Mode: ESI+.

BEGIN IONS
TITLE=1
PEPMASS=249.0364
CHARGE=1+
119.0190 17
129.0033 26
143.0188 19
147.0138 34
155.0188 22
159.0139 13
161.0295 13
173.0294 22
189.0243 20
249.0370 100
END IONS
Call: No confident formula. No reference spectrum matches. Observed at 68 s.

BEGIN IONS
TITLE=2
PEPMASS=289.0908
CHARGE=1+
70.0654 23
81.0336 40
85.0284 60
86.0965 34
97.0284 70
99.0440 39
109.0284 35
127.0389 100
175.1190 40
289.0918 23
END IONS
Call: Neutral losses: C6H10O5 to 127.0389, C6H12O6 to 109.0284. By mass alone: 127.0389 C6H7O3+, 109.0284 C6H5O2+, 99.0440 C5H7O2+, 97.0284 C5H5O2+, 86.0965 C5H12N+, 85.0284 C4H5O2+, 81.0336 C5H5O+, 70.0654 C4H8N+. No confident formula. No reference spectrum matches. Observed at 70 s.

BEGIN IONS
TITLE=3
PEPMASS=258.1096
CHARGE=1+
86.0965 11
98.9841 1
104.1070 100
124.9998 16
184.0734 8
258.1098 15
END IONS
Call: Candidate ion formulas, none certain: C8H21NO6P+ (score 0.60, explains 100%); C10H21KNO4+ (score 0.10, explains 100%). If C8H21NO6P+: peaks explained: 184.0734 C5H15NO4P+, 124.9998 C2H6O4P+, 104.1070 C5H14NO+, 86.0965 C5H12N+. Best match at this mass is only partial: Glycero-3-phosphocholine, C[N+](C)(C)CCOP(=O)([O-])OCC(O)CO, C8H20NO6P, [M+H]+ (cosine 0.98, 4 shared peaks). Observed at 67 s.

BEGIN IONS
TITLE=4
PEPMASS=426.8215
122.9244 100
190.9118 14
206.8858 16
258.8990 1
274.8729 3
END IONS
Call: Likely inorganic or metal-containing ion. Estimated probability 0.80. Observed at 61 s.

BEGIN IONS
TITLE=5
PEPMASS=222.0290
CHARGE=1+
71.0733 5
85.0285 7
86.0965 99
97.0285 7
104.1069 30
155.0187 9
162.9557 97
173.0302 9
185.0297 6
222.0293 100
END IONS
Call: Likely Phosphocholine, C[N+](C)(C)CCOP(=O)([O-])O (C5H14NO4P, [M+K]+). Estimated probability 0.89. Observed at 67 s.
Fragment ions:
86.0965 = C5H12N+
104.1069 = C5H14NO+ choline
162.9557 = C2H5KO4P+ loss of C3H9N
222.0293 = C5H14KNO4P+ precursor
Structure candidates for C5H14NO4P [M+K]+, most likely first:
Phosphocholine, C[N+](C)(C)CCOP(=O)([O-])O: 0.89
none of these: 0.11

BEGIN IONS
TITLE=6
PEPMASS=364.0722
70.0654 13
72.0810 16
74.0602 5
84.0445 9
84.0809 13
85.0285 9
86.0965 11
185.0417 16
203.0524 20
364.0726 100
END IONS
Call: By mass alone: 86.0965 C5H12N+, 85.0285 C4H5O2+, 84.0809 C5H10N+, 84.0445 C4H6NO+, 74.0602 C3H8NO+, 72.0810 C4H10N+, 70.0654 C4H8N+. Candidate ion formulas, none certain: C13H19ClN3O5S+ (score 0.11, explains 97%). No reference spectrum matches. Observed at 73 s.

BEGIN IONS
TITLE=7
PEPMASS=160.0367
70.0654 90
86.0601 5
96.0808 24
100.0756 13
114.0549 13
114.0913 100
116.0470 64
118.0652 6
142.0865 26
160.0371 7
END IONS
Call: The ion is C7H7NNaO2+. This scan alone may not settle the call. Much of the strong signal is not assigned to this ion. Observed at 71 s.

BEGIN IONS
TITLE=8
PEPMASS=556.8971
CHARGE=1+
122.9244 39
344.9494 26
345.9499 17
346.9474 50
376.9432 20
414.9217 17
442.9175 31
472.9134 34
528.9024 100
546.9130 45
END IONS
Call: Likely inorganic or metal-containing ion. Estimated probability 0.80. Observed at 54 s.

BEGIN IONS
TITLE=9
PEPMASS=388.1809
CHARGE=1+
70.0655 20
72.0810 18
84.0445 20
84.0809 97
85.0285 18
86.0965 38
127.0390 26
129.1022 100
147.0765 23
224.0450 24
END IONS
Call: The ion is C14H30NO11+. This scan alone may not settle the call. Estimated probability 0.96. Observed at 72 s.
Fragment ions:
85.0285 = C4H5O2+
127.0390 = C6H7O3+

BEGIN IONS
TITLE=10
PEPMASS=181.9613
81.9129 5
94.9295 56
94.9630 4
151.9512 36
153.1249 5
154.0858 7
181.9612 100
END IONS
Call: Likely inorganic or metal-containing ion. Estimated probability 0.80. Observed at 64 s.

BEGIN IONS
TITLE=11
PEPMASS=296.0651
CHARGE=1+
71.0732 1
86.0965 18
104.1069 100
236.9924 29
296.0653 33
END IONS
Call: Likely Glycero-3-phosphocholine, C[N+](C)(C)CCOP(=O)([O-])OCC(O)CO (C8H20NO6P, [M+K]+). Likely class: Glycerophospholipids. Estimated probability 0.87. Observed at 67 s.
Fragment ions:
86.0965 = C5H12N+
104.1069 = C5H14NO+ choline
236.9924 = C5H11KO6P+ loss of C3H9N
296.0653 = C8H20KNO6P+ precursor
Structure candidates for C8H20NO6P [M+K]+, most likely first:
Glycero-3-phosphocholine, C[N+](C)(C)CCOP(=O)([O-])OCC(O)CO: 0.87
none of these: 0.13

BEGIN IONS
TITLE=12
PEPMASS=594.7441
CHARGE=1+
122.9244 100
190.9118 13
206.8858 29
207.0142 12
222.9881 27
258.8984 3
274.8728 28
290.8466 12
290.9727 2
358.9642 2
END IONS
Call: Likely inorganic or metal-containing ion. Estimated probability 0.80. Observed at 63 s.

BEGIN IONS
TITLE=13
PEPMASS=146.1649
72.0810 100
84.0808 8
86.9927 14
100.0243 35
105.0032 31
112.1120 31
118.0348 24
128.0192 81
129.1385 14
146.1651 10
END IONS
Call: Likely spermidine, NCCCCNCCCN (C7H19N3, [M+H]+). Much of the strong signal is not assigned to this ion. Observed at 54 s.

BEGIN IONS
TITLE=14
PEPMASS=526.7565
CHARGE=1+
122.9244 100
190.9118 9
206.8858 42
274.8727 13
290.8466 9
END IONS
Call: Likely inorganic or metal-containing ion. Estimated probability 0.80. Observed at 60 s.

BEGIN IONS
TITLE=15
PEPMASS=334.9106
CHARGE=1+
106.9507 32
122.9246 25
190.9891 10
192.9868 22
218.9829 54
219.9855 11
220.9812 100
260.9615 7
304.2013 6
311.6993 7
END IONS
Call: Likely inorganic or metal-containing ion. Estimated probability 0.80. Observed at 56 s.

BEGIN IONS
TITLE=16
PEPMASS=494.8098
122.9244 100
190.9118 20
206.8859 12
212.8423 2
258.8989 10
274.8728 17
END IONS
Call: Likely inorganic or metal-containing ion. Estimated probability 0.80. Observed at 63 s.

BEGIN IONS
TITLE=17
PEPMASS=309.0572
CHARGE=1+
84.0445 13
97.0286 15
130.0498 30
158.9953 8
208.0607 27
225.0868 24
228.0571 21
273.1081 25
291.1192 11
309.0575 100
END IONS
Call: By mass alone: 97.0286 C5H5O2+, 84.0445 C4H6NO+. No confident formula. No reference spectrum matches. Observed at 67 s.

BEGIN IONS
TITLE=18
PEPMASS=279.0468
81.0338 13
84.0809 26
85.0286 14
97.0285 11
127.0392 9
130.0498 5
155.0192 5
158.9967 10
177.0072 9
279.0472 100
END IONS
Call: By mass alone: 127.0392 C6H7O3+, 97.0285 C5H5O2+, 85.0286 C4H5O2+, 81.0338 C5H5O+. Candidate ion formulas, none certain: C9H15N2O4S2+ (score 0.26, explains 65%). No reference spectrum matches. Observed at 69 s.

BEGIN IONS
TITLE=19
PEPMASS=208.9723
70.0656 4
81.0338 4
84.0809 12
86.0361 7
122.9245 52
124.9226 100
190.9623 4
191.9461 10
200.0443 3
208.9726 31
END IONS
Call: Likely inorganic or metal-containing ion. Estimated probability 0.80. Observed at 65 s.

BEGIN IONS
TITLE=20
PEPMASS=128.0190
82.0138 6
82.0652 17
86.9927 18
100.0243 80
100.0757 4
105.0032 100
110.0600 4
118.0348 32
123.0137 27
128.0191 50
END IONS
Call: Likely magnesium adduct ion: MgC3H6NO3+. Estimated probability 0.67. Observed at 65 s.

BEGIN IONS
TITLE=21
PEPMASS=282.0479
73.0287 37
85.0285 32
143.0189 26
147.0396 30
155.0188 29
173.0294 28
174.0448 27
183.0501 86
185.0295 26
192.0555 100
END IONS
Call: By mass alone: 85.0285 C4H5O2+, 73.0287 C3H5O2+. No confident formula. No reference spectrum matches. Observed at 68 s.

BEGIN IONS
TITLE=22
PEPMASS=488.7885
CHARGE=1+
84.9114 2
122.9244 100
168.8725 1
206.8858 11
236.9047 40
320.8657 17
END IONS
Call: Likely inorganic or metal-containing ion. Estimated probability 0.80. Observed at 58 s.

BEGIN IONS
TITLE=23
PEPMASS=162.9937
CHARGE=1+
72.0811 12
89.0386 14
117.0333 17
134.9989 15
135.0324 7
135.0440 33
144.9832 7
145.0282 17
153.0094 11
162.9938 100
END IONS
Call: Likely calcium adduct ion: CaC6H5NO2+. This scan alone may not settle the call. Estimated probability 0.70. Observed at 54 s.

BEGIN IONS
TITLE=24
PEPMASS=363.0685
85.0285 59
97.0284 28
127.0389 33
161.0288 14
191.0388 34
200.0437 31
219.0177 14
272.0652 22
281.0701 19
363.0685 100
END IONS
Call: C12H20KO10+; most likely C12H20O10 as [M+K]+. No structure assigned. This ion alone may not settle the call. Estimated probability 0.77. Observed at 70 s.
Fragment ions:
85.0285 = C4H5O2+
97.0284 = C5H5O2+
127.0389 = C6H7O3+
363.0685 = C12H20KO10+ precursor

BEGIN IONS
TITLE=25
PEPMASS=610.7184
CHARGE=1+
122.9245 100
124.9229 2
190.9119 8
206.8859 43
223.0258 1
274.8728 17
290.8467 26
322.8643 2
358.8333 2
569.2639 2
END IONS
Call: Likely inorganic or metal-containing ion. Estimated probability 0.80. Observed at 61 s.

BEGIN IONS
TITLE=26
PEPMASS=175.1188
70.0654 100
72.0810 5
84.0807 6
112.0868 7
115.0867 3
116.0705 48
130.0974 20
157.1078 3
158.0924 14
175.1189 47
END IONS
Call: Likely Arginine, NC(N)=NCCCC(N)C(=O)O (C6H14N4O2, [M+H]+). Likely class: Carboxylic acids and derivatives. Estimated probability 0.84. Observed at 62 s.
Fragment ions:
70.0654 = C4H8N+
72.0810 = C4H10N+
84.0807 = C5H10N+ loss of CH5N3O2
112.0868 = C5H10N3+ loss of CH5NO2
116.0705 = C5H10NO2+ loss of CH5N3
130.0974 = C5H12N3O+ loss of CH3NO
158.0924 = C6H12N3O2+ loss of NH3
175.1189 = C6H15N4O2+ precursor
Structure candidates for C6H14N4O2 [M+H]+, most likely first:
Arginine, NC(N)=NCCCC(N)C(=O)O: 0.84
none of these: 0.16

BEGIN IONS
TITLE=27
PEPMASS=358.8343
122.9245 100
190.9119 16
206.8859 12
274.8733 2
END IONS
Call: Likely inorganic or metal-containing ion. Estimated probability 0.80. Observed at 61 s.

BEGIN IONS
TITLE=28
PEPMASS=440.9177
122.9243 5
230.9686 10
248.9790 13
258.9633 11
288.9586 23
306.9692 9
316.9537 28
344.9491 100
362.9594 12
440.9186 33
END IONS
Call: Likely inorganic or metal-containing ion. Estimated probability 0.80. Observed at 54 s.

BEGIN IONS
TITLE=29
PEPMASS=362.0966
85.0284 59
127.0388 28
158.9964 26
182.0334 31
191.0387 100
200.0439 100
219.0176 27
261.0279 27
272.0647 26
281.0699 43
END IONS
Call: Neutral losses: C6H10O5 to 200.0439, C6H12O6 to 182.0334. By mass alone: 127.0388 C6H7O3+, 85.0284 C4H5O2+. No confident formula. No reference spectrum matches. Observed at 71 s.

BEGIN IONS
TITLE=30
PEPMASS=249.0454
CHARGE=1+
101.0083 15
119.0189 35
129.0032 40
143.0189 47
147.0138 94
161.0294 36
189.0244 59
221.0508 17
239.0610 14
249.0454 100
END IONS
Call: Neutral losses: CO to 221.0508, C2H4O2 to 189.0244. No confident formula. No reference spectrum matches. Observed at 66 s.

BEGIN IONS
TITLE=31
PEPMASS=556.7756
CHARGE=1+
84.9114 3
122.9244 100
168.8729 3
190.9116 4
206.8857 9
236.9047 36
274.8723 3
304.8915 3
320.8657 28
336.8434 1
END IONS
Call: Likely inorganic or metal-containing ion. Estimated probability 0.80. Observed at 58 s.

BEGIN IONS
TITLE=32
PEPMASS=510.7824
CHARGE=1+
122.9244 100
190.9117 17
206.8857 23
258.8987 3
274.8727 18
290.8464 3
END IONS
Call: Likely inorganic or metal-containing ion. Estimated probability 0.80. Observed at 60 s.

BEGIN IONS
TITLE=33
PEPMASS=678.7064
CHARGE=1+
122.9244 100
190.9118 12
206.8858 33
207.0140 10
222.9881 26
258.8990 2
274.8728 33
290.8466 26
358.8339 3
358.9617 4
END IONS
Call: Likely inorganic or metal-containing ion. Estimated probability 0.80. Observed at 64 s.

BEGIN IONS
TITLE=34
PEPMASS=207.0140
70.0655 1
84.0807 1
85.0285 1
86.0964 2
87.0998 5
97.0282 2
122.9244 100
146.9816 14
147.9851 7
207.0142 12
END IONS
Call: Tentative composition C5H9KN2NaO3+. This ion alone may not settle the call. Much of the strong signal is not assigned to this ion. Observed at 66 s.

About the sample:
Sample origin: Solanum lycopersicum
Instrument: Q Exactive
Preparation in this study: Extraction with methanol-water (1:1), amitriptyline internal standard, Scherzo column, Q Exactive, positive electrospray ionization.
Extract: methanol-water (1:1)
Time: 3 days post planting
Method: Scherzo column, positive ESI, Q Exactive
Material: Seedling
Study: Tomato Endophyte Positive Mode
